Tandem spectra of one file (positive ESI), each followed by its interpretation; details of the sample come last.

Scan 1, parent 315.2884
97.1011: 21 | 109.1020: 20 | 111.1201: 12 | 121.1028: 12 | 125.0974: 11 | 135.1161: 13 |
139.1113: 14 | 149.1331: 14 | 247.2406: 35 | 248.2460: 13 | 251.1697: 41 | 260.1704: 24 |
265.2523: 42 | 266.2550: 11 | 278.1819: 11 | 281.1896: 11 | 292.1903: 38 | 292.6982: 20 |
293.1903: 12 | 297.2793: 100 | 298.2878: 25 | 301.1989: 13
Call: Best ion formula, uncertain: C19H39O3+. A better scan would help confirm this. Retention time: 579 s.

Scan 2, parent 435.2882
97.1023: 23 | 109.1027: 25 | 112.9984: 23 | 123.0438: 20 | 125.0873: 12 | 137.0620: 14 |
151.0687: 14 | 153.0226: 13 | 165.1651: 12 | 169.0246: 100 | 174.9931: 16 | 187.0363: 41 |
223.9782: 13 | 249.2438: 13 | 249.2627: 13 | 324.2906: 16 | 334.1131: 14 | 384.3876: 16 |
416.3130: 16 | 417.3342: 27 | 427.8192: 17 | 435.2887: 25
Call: Low-mass fragments fit 169.0246 C6H5N2O4+, 123.0438 C7H7O2+. No confident formula. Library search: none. Retention time: 587 s.

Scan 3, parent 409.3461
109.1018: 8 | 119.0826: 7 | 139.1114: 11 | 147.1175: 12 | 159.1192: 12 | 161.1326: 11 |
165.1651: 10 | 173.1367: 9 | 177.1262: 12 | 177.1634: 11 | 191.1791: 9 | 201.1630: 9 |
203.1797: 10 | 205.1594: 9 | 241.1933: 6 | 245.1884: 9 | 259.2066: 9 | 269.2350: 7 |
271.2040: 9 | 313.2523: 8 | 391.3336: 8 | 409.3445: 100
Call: Best ion formula, uncertain: C29H45O+. Retention time: 580 s.

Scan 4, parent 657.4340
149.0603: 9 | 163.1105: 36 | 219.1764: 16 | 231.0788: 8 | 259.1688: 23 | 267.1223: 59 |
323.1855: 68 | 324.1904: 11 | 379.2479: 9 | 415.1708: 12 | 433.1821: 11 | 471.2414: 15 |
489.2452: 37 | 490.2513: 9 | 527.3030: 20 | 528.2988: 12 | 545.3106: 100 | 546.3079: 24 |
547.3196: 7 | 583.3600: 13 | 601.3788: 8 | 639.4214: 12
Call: Likely formula C39H60O8 ([M+H]+, ion C39H61O8+). A better scan would help confirm this. (p = 0.76). Retention time: 586 s.
Assigned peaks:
m/z 149.0603 C9H9O2+
m/z 259.1688 C17H23O2+
m/z 267.1223 C14H19O5+
m/z 323.1855 C18H27O5+
m/z 379.2479 C22H35O5+
m/z 545.3106 C31H45O8+ (loss of C8H16)
m/z 583.3600 C35H51O7+ (loss of C4H10O)
Candidates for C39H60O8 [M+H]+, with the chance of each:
CC(C)(C)c1cc(CCC(=O)OCC(CO)(CO)COC(=O)CCc2cc(C(C)(C)C)c(O)c(C(C)(C)C)c2)cc(C(C)(C)C)c1O: 0.45
CC(C)(C)c1cc(CCC(=O)OCC(C)(COC(=O)CCc2cc(C(C)(C)C)c(O)c(C(C)(C)C)c2)C(O)O)cc(C(C)(C)C)c1O: 0.05
none of these: 0.50

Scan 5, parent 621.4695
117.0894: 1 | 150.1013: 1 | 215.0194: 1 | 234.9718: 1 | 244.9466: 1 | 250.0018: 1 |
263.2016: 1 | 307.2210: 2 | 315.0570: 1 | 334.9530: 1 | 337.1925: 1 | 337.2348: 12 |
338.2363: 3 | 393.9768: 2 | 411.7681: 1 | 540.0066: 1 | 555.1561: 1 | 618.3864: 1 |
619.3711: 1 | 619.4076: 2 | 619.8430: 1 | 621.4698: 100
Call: Best ion formula, uncertain: C35H66NaO7+. (p = 0.62). Retention time: 583 s.
Assigned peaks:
m/z 337.2348 C18H34NaO4+
m/z 621.4698 precursor

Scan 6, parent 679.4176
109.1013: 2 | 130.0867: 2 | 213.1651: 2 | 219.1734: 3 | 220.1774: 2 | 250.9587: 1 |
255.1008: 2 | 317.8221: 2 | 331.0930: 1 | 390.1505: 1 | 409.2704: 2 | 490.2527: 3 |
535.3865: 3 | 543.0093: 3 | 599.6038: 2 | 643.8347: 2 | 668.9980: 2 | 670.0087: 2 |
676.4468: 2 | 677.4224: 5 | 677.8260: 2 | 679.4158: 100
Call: Ion formula C39H60NaO8+; adduct and structure open. This ion alone may not settle the call. Retention time: 585 s.

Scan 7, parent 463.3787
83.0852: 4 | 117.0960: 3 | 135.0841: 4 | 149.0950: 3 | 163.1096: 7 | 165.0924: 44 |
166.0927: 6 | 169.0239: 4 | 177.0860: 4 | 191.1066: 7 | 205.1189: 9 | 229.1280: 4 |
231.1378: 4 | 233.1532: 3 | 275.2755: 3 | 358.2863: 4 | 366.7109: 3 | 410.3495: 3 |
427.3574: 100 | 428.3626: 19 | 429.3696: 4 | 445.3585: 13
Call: Best ion formula, uncertain: C29H51O4+. This ion alone may not settle the call. (p = 0.67). Retention time: 589 s.
Assigned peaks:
m/z 191.1066 C12H15O2+
m/z 231.1378 C15H19O2+
m/z 427.3574 C29H47O2+ (loss of 2 H2O)

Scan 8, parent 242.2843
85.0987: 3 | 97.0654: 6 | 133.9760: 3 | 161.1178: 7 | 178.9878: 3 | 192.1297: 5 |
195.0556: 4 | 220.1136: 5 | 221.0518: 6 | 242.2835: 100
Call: Best ion formula, uncertain: C16H36N+. Retention time: 578 s.

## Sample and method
Source: Mus musculus
Mass spectrometer: Bruker impact HD (Q-TOF)
Preparation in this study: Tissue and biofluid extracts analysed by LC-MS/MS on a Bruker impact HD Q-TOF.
Time: embryonic day 17.5
Treatment: saline (vehicle control)
Title: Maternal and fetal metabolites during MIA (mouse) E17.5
